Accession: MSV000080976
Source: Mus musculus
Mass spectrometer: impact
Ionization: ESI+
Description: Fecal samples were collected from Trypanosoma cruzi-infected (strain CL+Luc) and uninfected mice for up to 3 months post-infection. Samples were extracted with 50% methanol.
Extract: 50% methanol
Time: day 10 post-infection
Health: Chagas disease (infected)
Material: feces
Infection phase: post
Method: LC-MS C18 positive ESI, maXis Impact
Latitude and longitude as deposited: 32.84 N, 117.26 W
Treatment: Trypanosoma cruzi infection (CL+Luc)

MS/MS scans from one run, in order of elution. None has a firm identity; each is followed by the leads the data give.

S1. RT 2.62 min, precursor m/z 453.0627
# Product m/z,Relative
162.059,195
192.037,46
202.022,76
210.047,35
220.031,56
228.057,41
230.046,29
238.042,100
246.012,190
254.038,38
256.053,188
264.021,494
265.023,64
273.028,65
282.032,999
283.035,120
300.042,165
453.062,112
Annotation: Candidate ion formulas, none certain: C18H17N2O10S+ (score 0.24, explains 100%).

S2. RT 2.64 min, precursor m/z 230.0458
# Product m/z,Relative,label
116.054,205,C5H10NS+
116.073,120,
117.058,80,
134.063,142,C5H12NOS+ loss of C2HNaO3
143.076,97,
144.048,330,
145.052,120,
158.102,170,
162.059,999,C6H12NO2S+ loss of CHNaO2
163.063,403,
164.063,78,
168.085,73,
192.036,96,
193.040,78,
210.046,172,
220.030,90,
228.057,94,
230.048,73,C7H13NNaO4S+ (precursor)
Annotation: Likely formula C7H13NO4S ([M+Na]+, ion C7H13NNaO4S+). This ion alone may not settle the call. Confidence 0.78.

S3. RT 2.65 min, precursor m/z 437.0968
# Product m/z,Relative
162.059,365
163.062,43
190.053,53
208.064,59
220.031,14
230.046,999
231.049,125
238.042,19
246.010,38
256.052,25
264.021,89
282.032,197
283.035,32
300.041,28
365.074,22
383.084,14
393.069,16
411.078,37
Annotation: Best ion formula, uncertain: C20H18N2NaO8+. Confidence 0.87.

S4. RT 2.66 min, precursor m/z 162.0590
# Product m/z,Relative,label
79.060,33,
89.044,409,C4H9S+ loss of C2H3NO2
90.047,36,
91.060,27,
105.050,47,
106.069,77,C4H12NS+ loss of C2O2
107.054,127,C4H11OS+ loss of C2HNO
116.054,999,C5H10NS+ loss of CH2O2
117.059,118,
119.024,46,
128.029,37,
133.056,80,
134.064,374,C5H12NOS+ loss of CO
144.050,679,C6H10NOS+ loss of H2O
145.054,113,
146.064,38,
148.042,28,
162.059,468,C6H12NO2S+ (precursor)
Annotation: Best ion formula, uncertain: C6H12NO2S+. This scan alone may not settle the call. Confidence 0.88.

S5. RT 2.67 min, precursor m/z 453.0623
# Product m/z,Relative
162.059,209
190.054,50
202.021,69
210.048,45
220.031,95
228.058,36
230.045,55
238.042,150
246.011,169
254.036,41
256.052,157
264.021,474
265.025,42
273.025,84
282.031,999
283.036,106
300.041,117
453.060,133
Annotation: Candidate ion formulas, none certain: C18H17N2O10S+ (score 0.24, explains 100%).

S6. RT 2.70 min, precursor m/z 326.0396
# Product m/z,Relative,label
162.059,473,
232.030,203,C9H6N5OS+ loss of C2H6O2S
233.039,999,
234.043,161,
246.047,750,
256.054,123,C8H10N5O3S+ loss of C3H2S
260.027,316,
261.036,574,
262.041,182,
264.008,255,
265.010,264,
279.026,272,
279.999,909,C9H6N5O2S2+ loss of C2H6O
282.031,377,
295.022,469,
300.016,133,
308.029,638,C11H10N5O2S2+ loss of H2O
326.041,488,C11H12N5O3S2+ (precursor)
Annotation: Likely Urothion, CSc1c(C(O)CO)sc2nc3nc(N)[nH]c(=O)c3nc12 (C11H11N5O3S2, [M+H]+). Confidence 0.79.
Ranked candidates for C11H11N5O3S2 [M+H]+: 79% Urothion, CSc1c(C(O)CO)sc2nc3nc(N)[nH]c(=O)c3nc12; 21% something else

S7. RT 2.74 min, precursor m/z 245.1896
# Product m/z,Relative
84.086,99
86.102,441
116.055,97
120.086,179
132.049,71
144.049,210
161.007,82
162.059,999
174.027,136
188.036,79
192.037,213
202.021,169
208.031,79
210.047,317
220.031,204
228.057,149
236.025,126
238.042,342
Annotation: Best ion formula, uncertain: C12H25N2O3+. This scan alone may not settle the call. Some main peaks are unassigned, so the spectrum may be mixed.

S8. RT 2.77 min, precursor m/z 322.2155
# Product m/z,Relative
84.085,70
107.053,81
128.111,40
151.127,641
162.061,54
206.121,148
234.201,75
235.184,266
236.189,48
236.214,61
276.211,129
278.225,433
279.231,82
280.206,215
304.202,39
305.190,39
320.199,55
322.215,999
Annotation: Neutral losses: C2H2O to 280.206, CO2 to 278.225, CH2O2 to 276.211.

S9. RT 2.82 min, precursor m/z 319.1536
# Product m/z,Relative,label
132.049,60,
140.086,48,
150.060,64,
151.065,45,
151.126,77,
187.090,35,
231.080,260,C12H11N2O3+ loss of C2H8N4
232.083,43,
233.143,83,
257.105,34,
259.122,341,C13H15N4O2+ loss of CH4N2O
260.121,37,
277.132,999,C13H17N4O3+ loss of CH2N2
278.136,100,
278.225,76,
284.118,154,C14H14N5O2+ loss of H2O + NH3
302.128,339,C14H16N5O3+ loss of NH3
303.130,39,
Annotation: Best ion formula, uncertain: C14H19N6O3+. Confidence 0.77.

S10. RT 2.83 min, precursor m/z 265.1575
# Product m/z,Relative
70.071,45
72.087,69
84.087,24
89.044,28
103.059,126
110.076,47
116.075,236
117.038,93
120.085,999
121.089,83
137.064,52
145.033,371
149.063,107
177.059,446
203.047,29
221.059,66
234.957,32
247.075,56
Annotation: Likely formula C14H20N2O3 ([M+H]+, ion C14H21N2O3+). Some main peaks are unassigned, so the spectrum may be mixed.

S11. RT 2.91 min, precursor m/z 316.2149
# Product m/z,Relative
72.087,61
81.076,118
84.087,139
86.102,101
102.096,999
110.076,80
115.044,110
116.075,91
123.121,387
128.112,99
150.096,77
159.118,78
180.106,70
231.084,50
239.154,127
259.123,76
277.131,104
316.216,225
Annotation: Best ion formula, uncertain: C16H30NO5+. This scan alone may not settle the call. Some main peaks are unassigned, so the spectrum may be mixed.

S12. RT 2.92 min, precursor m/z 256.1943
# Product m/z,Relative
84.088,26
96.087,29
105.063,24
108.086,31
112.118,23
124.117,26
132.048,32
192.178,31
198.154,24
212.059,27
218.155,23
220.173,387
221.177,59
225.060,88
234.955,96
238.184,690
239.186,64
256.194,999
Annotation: Best ion formula, uncertain: C14H26NO3+. This scan alone may not settle the call.

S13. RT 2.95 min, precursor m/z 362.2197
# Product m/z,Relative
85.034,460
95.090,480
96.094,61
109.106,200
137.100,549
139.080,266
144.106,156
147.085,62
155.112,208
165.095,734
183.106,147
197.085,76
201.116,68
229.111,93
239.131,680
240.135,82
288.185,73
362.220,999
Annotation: Best ion formula, uncertain: C17H32NO7+. Some main peaks are unassigned, so the spectrum may be mixed.

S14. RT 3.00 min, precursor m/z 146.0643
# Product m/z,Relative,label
75.030,19,
77.044,34,
91.060,120,
95.054,18,
101.044,41,C5H9S+ loss of CH3NO
102.051,31,
103.059,24,
105.049,65,
107.052,35,
117.062,102,
118.068,53,C5H12NS+ loss of CO
128.054,999,C6H10NS+ loss of H2O
129.052,373,
130.050,79,
132.049,95,C5H10NOS+ loss of CH2
133.056,19,
144.047,33,
146.064,424,C6H12NOS+ (precursor)
Annotation: Likely formula C6H11NOS ([M+H]+, ion C6H12NOS+). This scan alone may not settle the call. Confidence 0.78.

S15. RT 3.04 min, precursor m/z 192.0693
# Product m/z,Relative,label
91.059,25,
104.055,22,
117.062,12,
118.070,57,C5H12NS+ loss of C2H2O3
128.054,525,C6H10NS+ loss of CH2O2 + H2O
129.055,44,
132.049,196,C5H10NOS+ loss of C2H4O2
133.052,12,
146.064,999,C6H12NOS+ loss of CH2O2
147.068,69,
Annotation: Tentatively N-acetyl-dl-methionine, CSCCC(NC(C)=O)C(=O)O (C7H13NO3S, [M+H]+). Likely class: Carboxylic acids and derivatives. Confidence 0.52.
Ranked candidates for C7H13NO3S [M+H]+: 52% N-acetyl-dl-methionine, CSCCC(NC(C)=O)C(=O)O; 5% CC(=O)CNC(CCS)C(=O)O; 43% something else

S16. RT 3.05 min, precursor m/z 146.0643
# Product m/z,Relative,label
75.030,22,
77.045,46,
91.059,173,C4H11S+ loss of C2HNO
95.054,31,
101.044,36,
102.050,22,
103.060,29,
104.055,21,
105.049,83,
107.053,24,
117.062,110,
118.069,46,C5H12NS+ loss of CO
119.054,19,
128.054,999,C6H10NS+ loss of H2O
129.052,297,
130.047,40,
132.049,56,C5H10NOS+ loss of CH2
146.065,348,C6H12NOS+ (precursor)
Annotation: Best ion formula, uncertain: C6H12NOS+. This scan alone may not settle the call. Confidence 0.82.

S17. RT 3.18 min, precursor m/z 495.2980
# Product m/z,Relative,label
100.081,38,
112.117,70,
129.143,44,
155.122,101,
225.094,73,C15H13O2+
229.206,23,
253.089,32,C16H13O3+
271.099,25,
350.177,45,C22H24NO3+
421.214,104,C25H29N2O4+ loss of C3H10N2
422.217,33,
452.256,90,C26H34N3O4+ loss of C2H5N
453.260,30,
466.271,276,C27H36N3O4+ loss of CH3N
467.275,99,
478.272,120,C28H36N3O4+ loss of NH3
479.274,42,
495.298,999,C28H39N4O4+ (precursor)
Annotation: Likely formula C28H38N4O4 ([M+H]+, ion C28H39N4O4+). Confidence 0.77.
Ranked candidates for C28H38N4O4 [M+H]+: 17% O=C1CC2NCCCNCCCCN(CCCN1)C(=O)CCc1ccc(O)c(c1)Oc1ccc2cc1 (in silico); 83% something else

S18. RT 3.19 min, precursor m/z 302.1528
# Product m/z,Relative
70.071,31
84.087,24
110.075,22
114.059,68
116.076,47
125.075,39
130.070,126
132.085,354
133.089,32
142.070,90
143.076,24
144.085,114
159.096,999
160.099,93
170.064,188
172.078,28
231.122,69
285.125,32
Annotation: Best ion formula, uncertain: C16H20N3O3+. This scan alone may not settle the call. Some main peaks are unassigned, so the spectrum may be mixed.

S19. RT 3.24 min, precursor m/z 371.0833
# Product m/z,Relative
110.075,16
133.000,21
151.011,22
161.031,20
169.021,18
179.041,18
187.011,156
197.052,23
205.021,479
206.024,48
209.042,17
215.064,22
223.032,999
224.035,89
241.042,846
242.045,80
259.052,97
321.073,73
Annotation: Likely metal adduct ion. This scan alone may not settle the call. Confidence 0.68.

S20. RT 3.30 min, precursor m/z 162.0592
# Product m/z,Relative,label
89.044,218,C4H9S+ loss of C2H3NO2
90.045,22,
92.055,27,C3H10NS+ loss of C3H2O2
94.068,12,
105.051,19,
116.054,468,C5H10NS+ loss of CH2O2
117.041,12,
117.058,32,
120.049,50,C4H10NOS+ loss of C2H2O
129.050,22,
134.065,46,C5H12NOS+ loss of CO
144.048,248,C6H10NOS+ loss of H2O
145.054,16,
155.045,9,
162.059,999,C6H12NO2S+ (precursor)
Annotation: Best ion formula, uncertain: C6H12NO2S+. This scan alone may not settle the call. Confidence 0.87.

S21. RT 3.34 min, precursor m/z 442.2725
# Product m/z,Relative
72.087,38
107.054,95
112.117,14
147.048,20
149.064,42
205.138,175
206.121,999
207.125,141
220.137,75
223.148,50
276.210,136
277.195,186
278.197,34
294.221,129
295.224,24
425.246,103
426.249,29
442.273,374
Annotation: Best ion formula, uncertain: C25H36N3O4+. This scan alone may not settle the call. Some main peaks are unassigned, so the spectrum may be mixed.

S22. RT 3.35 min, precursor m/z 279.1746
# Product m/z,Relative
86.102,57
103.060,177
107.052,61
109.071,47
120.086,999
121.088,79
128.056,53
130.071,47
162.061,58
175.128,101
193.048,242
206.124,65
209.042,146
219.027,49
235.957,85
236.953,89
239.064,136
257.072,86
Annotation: Best ion formula, uncertain: C15H23N2O3+. This scan alone may not settle the call. Some main peaks are unassigned, so the spectrum may be mixed.

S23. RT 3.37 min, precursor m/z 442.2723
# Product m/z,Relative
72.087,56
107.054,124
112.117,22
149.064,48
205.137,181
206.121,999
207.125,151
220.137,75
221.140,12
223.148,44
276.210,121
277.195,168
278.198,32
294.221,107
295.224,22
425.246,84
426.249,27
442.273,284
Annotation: Best ion formula, uncertain: C25H36N3O4+. This scan alone may not settle the call. Some main peaks are unassigned, so the spectrum may be mixed.

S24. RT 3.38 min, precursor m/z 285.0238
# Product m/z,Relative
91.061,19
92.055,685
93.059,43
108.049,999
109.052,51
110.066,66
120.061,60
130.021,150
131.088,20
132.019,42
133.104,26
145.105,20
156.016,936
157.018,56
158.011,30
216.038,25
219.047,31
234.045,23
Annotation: Likely Sulfachloropyridazine, Nc1ccc(S(=O)(=O)Nc2ccc(Cl)nn2)cc1 (C10H9ClN4O2S, [M+H]+). Some main peaks are unassigned, so the spectrum may be mixed.

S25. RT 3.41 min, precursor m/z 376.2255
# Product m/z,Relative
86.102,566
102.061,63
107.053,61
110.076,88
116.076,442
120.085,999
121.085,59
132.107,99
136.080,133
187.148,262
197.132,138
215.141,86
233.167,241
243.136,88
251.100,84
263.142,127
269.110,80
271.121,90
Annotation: Ion formula C20H30N3O4+; adduct and structure open. Some main peaks are unassigned, so the spectrum may be mixed.
